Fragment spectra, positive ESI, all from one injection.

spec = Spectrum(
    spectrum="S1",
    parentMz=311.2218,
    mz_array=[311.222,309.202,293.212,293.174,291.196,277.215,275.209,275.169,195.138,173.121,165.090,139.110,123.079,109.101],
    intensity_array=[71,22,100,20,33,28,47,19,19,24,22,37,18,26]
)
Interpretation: The ion is C18H31O4+. It comes off at 257 s.

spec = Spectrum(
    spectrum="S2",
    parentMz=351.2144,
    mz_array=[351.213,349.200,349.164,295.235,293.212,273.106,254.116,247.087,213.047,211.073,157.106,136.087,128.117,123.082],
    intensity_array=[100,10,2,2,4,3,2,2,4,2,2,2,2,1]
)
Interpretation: Small ions: 128.117 C6H14N3+. No confident formula. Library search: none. It comes off at 258 s.

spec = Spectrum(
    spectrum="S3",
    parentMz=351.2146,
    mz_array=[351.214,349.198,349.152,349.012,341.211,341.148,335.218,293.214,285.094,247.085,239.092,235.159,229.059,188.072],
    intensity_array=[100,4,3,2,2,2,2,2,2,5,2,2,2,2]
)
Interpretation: Ion formula probably C20H31O5+. This scan alone may not settle the call. It comes off at 258 s.

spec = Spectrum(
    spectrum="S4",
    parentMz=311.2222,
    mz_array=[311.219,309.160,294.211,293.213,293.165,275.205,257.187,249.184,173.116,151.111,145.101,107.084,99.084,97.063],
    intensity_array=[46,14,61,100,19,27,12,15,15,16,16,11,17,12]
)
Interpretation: The ion is C18H31O4+. It comes off at 259 s.

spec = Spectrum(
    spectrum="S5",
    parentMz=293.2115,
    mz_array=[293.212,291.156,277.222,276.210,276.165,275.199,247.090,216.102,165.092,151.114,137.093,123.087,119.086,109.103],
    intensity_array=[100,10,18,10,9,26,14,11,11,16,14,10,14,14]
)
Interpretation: Ion formula probably C18H29O3+. It comes off at 259 s.

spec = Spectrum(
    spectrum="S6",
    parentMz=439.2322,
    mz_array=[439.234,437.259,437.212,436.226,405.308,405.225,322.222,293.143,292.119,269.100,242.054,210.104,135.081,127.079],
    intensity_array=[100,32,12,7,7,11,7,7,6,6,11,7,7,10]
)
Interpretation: Small ions: 135.081 C9H11O+. No confident formula. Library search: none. It comes off at 260 s.

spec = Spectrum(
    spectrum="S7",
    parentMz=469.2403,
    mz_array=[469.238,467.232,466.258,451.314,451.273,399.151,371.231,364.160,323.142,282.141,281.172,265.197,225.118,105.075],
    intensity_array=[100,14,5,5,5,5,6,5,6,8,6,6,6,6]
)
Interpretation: Ion formula probably C22H38NaO9+. Another ion of the same compound would help confirm this. It comes off at 262 s.

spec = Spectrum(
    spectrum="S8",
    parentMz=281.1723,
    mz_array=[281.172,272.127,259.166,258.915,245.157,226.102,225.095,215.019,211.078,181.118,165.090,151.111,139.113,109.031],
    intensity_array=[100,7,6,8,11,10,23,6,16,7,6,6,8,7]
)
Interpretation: Ion formula probably C14H26NaO4+. This scan alone may not settle the call. It comes off at 263 s.

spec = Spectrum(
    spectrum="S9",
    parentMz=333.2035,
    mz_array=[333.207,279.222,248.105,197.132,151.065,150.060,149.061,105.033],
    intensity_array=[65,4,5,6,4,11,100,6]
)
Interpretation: C20H29O4+; most likely C20H28O4 as [M+H]+. No structure assigned. This scan alone may not settle the call. (p = 0.73). It comes off at 263 s.
Annotated peaks: 105.033 = C7H5O+; 149.061 = C9H9O2+; 197.132 = C15H17+; 333.207 = C20H29O4+ (precursor)

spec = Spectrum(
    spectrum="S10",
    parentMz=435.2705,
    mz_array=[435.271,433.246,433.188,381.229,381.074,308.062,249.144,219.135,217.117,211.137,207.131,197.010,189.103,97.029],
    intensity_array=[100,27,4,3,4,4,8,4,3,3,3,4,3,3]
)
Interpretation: Ion formula probably C25H39O6+. This scan alone may not settle the call. It comes off at 263 s.

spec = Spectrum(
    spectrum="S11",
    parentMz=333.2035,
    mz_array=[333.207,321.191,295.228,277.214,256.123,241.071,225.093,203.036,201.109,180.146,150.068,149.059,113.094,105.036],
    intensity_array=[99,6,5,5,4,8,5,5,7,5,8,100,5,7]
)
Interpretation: C20H29O4+; most likely C20H28O4 as [M+H]+. No structure assigned. This scan alone may not settle the call. (p = 0.73). It comes off at 264 s.
Annotated peaks: 149.059 = C9H9O2+; 277.214 = C18H29O2+ (loss of C2O2); 333.207 = C20H29O4+ (precursor)

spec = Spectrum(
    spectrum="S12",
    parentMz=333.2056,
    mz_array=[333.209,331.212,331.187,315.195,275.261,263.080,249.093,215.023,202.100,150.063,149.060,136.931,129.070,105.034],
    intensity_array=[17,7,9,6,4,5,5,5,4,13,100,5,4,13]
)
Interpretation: C20H29O4+; most likely C20H28O4 as [M+H]+. No structure assigned. (p = 0.79). It comes off at 265 s.
Annotated peaks: 105.034 = C7H5O+; 129.070 = C10H9+; 149.060 = C9H9O2+; 315.195 = C20H27O3+ (loss of H2O); 333.209 = C20H29O4+ (precursor)

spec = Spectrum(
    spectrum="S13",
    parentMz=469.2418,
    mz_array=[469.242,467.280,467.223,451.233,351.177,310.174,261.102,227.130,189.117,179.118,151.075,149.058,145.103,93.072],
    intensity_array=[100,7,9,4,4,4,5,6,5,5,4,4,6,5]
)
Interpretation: The ion is C22H38NaO9+. Another ion of the same compound would help confirm this. It comes off at 265 s.

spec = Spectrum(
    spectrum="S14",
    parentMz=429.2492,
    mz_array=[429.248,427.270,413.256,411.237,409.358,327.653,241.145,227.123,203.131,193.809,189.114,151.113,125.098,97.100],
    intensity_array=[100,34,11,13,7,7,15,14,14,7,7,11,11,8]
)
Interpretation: Ion formula probably C22H37O8+. This spectrum alone may not be enough to confirm it. It comes off at 265 s.

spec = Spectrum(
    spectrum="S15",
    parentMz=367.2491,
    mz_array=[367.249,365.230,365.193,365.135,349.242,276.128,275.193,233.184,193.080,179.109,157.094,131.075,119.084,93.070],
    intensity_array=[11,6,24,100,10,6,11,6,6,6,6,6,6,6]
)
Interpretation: Ion formula probably C21H35O5+. This scan alone may not settle the call. Some main peaks are unassigned, so the spectrum may be mixed. It comes off at 268 s.

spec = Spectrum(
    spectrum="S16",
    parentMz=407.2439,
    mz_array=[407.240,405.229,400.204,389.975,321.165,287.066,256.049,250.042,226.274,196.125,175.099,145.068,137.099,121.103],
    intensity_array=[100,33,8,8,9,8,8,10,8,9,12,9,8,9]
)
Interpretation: Ion formula probably C21H36NaO6+. This scan alone may not settle the call. It comes off at 268 s.

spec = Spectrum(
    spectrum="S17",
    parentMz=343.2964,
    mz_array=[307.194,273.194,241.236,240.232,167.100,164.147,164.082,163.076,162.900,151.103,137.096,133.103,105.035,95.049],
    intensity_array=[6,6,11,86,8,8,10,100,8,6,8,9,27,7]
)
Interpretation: Ion formula probably C19H39N2O3+. (p = 0.89). It comes off at 270 s.
Annotated peaks: 95.049 = C6H7O+; 137.096 = C9H13O+; 163.076 = C10H11O2+; 240.232 = C15H30NO+

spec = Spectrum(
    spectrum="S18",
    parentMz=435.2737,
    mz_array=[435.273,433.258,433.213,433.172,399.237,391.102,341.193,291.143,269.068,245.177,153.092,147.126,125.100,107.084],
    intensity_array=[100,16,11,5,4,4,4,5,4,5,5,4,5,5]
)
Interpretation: Ion formula probably C25H39O6+. This scan alone may not settle the call. It comes off at 270 s.

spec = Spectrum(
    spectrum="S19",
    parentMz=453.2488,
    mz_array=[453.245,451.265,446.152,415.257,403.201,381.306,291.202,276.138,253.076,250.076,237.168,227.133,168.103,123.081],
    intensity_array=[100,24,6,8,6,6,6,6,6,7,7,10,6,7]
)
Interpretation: No confident formula. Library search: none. It comes off at 271 s.

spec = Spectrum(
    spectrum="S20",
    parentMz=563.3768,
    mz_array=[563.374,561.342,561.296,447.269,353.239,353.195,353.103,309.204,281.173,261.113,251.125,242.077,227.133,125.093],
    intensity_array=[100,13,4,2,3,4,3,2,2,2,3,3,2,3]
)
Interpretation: The ion is C27H56NaO10+. Another ion of the same compound would help confirm this. It comes off at 274 s.

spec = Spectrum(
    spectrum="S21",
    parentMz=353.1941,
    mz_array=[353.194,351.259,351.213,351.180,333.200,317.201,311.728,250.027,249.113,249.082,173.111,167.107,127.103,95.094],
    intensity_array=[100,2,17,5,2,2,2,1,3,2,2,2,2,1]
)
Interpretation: Ion formula probably C17H30NaO6+. Another ion of the same compound would help confirm this. It comes off at 274 s.

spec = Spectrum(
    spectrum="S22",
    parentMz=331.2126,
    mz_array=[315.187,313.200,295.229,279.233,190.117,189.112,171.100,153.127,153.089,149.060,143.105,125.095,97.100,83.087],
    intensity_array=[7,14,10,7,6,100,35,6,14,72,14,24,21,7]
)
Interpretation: Ion formula probably C17H31O6+. (p = 0.70). It comes off at 274 s.
Structure candidates for C17H30O6 [M+H]+, most likely first: O=C(O)CCCCCCCOC(=O)CCCCCCCC(=O)O (in silico), p=0.10; not listed, p=0.90
Annotated peaks: 83.087 = C6H11+; 125.095 = C8H13O+; 143.105 = C8H15O2+; 149.060 = C9H9O2+; 153.127 = C10H17O+; 189.112 = C9H17O4+; 313.200 = C17H29O5+ (loss of H2O)

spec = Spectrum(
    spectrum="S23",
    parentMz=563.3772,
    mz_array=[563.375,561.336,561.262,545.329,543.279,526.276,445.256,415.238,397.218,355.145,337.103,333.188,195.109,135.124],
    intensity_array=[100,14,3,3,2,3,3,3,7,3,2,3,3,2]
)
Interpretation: The ion is C27H56NaO10+. Another ion of the same compound would help confirm this. It comes off at 276 s.

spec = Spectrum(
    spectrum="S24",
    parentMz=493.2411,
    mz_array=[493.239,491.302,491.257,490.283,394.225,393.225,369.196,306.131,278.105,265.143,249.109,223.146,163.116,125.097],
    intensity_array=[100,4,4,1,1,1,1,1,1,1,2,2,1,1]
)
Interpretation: Ion formula probably C24H38NaO9+. Another ion of the same compound would help confirm this. It comes off at 276 s.

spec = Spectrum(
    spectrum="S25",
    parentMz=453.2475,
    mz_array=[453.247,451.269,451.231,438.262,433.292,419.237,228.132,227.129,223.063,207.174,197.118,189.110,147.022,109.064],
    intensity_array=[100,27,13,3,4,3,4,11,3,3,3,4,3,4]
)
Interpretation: Ion formula probably C24H37O8+. Another ion of the same compound would help confirm this. It comes off at 276 s.

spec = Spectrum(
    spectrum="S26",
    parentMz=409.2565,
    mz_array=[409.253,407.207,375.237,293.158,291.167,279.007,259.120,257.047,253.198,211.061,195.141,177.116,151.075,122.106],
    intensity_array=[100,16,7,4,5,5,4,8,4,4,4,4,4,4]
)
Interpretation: No confident formula. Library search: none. It comes off at 279 s.

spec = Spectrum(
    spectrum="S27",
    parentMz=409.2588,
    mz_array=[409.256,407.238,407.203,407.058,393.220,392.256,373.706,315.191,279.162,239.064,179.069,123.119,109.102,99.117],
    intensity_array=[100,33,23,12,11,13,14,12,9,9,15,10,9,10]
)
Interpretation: Small ions: 99.117 C7H15+. No confident formula. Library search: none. It comes off at 281 s.

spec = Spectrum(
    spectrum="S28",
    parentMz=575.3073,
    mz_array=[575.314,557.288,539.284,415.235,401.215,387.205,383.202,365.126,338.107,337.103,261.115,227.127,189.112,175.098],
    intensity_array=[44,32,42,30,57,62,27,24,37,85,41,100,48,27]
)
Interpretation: Ion formula probably C28H47O12+. This scan alone may not settle the call. It comes off at 283 s.

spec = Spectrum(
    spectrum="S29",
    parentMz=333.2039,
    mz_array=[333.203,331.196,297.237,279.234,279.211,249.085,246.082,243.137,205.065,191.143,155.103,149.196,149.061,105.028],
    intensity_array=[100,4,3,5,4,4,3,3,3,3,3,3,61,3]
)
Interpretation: Ion formula probably C20H29O4+. This scan alone may not settle the call. It comes off at 284 s.

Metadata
Source: Homo sapiens
Instrument: maXis
Run details: material: feces
Title: Danone fermentation study
Tags: fecal, fermentation, fermented foods
MassIVE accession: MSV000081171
